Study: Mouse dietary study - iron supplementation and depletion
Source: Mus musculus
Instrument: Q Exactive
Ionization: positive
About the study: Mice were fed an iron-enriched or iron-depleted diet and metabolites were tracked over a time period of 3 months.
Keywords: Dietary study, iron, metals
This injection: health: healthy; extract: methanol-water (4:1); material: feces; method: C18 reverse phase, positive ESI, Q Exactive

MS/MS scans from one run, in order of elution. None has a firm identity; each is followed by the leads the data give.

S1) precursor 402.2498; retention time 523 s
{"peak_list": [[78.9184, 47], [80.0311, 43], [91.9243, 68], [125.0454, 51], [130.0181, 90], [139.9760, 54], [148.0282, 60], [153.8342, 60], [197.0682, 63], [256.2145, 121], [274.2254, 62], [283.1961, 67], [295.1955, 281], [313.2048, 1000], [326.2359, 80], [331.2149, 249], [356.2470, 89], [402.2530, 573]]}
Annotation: Formula: undetermined. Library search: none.

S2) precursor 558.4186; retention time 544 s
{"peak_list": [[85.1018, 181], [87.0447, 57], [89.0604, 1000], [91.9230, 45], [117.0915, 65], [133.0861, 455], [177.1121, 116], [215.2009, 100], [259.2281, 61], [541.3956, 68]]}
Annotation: Tentatively CCCCCCCCCOCCOCCOCCOCCOCCOCCOCCOCCOCCO (C27H56O10, [M+NH4]+). Likely class: Organooxygen compounds. Confidence 0.70.
Possible structures for C27H56O10 [M+NH4]+ (probability): 70% CCCCCCCCCOCCOCCOCCOCCOCCOCCOCCOCCOCCO | 30% none of these

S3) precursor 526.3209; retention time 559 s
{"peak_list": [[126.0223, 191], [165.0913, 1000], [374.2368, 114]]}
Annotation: Ion C28H48NO6S+, likely [M+H]+ of C28H47NO6S; structure open. Likely class: Prenol lipids. Confidence 0.89.
Possible structures for C28H47NO6S [M+H]+ (probability): 17% Cc1c(C)c2c(c(C)c1O)CCC(C)(CCCC(C)CCCC(C)CCC(=O)NCCS(=O)(=O)O)O2 (in silico) | 83% none of these

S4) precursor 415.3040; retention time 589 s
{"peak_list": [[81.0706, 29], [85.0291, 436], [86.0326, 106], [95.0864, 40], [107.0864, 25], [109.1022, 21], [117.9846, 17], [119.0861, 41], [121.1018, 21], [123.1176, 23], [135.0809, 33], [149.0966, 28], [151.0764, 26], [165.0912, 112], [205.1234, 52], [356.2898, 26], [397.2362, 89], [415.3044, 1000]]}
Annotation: Ion C21H44NaO6+, likely [M+Na]+ of C21H44O6; structure open. Another ion of the same compound would help confirm this. Confidence 0.73.

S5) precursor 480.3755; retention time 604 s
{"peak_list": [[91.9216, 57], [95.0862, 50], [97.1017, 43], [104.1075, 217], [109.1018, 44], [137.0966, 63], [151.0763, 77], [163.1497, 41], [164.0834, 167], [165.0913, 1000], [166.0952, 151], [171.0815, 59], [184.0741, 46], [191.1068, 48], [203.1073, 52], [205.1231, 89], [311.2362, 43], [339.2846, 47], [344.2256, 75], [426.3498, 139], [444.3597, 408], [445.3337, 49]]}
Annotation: Low-mass fragments fit 151.0763 C9H11O2+, 137.0966 C9H13O+, 104.1075 C5H14NO+, 95.0862 C7H11+. Formula: undetermined. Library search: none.

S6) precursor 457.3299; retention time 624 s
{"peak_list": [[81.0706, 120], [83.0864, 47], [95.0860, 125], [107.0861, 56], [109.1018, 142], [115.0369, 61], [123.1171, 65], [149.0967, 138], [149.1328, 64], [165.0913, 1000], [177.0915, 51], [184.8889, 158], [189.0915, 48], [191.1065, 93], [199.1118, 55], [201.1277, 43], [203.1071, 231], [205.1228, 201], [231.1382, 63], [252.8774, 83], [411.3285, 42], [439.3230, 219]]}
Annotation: Best ion formula, uncertain: C29H45O4+. Likely class: Prenol lipids. Confidence 0.82.
Possible structures for C29H44O4 [M+H]+ (probability): 27% CC(=CCCC(C)=CCCC1(C)CCc2c(C)c(O)c(C)c(C)c2O1)CCC=C(CO)CO | 7% CC(=CCCC1(C)CCc2c(C)c(O)c(C)c(C)c2O1)CCC=C(C)CCCC(C)C(=O)O (in silico) | 66% none of these

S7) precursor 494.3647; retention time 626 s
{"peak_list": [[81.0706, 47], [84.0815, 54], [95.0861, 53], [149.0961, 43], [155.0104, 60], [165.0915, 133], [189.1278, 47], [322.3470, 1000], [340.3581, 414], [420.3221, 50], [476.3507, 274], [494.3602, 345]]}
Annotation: Low-mass fragments fit 95.0861 C7H11+, 84.0815 C5H10N+. Ranked ion formulas (unconfirmed): C32H48NO3+, score 0.88. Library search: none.

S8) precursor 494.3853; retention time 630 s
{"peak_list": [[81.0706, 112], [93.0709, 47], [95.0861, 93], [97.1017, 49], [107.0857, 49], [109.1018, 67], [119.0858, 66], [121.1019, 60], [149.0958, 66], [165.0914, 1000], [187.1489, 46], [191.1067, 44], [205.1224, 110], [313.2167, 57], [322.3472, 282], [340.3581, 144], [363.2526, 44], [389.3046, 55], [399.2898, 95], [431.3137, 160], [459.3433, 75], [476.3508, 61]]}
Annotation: Best ion formula, uncertain: C29H52NO5+. Confidence 0.76.

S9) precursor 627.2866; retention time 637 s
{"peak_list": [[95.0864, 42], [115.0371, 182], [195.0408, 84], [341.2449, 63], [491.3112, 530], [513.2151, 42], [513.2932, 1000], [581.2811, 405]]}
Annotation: Precursor loses CH2O2 to 581.2811. Ranked ion formulas (unconfirmed): C28H43N4O12+, score 0.28. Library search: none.

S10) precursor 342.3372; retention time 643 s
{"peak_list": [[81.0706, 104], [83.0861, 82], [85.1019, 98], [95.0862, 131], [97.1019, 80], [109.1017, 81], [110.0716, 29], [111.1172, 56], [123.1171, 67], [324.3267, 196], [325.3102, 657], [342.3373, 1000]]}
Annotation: Precursor loses NH3 to 325.3102, H2O to 324.3267. [M+H]+ of C21H43NO2; a weak lead is NAE 19:0, CCCCCCCCCCCCCCCCCCC(=O)NCCO or something close to it. Likely class: Organonitrogen compounds. Confidence 0.54.
Possible structures for C21H43NO2 [M+H]+ (probability): 54% NAE 19:0, CCCCCCCCCCCCCCCCCCC(=O)NCCO | 5% N-(3-hydroxypropyl)octadecanamide, CCCCCCCCCCCCCCCCCC(=O)NCCCO | 41% none of these

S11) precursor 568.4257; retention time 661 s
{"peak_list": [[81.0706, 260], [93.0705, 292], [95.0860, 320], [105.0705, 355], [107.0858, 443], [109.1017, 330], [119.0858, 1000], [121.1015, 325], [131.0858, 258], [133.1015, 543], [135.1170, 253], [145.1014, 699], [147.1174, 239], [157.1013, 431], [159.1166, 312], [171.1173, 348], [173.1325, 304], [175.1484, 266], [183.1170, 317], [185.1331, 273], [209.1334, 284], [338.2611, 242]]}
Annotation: Low-mass fragments fit 157.1013 C12H13+, 145.1014 C11H13+, 133.1015 C10H13+, 119.0858 C9H11+, 107.0858 C8H11+. Ranked ion formulas (unconfirmed): C38H54N3O+, score 0.11. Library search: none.

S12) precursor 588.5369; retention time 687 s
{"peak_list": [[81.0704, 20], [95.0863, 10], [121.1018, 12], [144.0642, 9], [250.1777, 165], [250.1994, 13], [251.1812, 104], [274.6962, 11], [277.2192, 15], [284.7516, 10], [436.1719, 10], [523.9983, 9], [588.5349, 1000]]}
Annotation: Low-mass fragments fit 121.1018 C9H13+, 95.0863 C7H11+, 81.0704 C6H9+. Formula: undetermined. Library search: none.

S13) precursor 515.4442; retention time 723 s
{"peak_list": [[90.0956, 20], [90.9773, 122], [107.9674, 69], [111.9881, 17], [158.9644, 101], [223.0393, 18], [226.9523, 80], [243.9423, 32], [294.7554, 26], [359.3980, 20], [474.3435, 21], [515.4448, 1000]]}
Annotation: The ion is C32H60NaO3+. Another ion of the same compound would help confirm this.
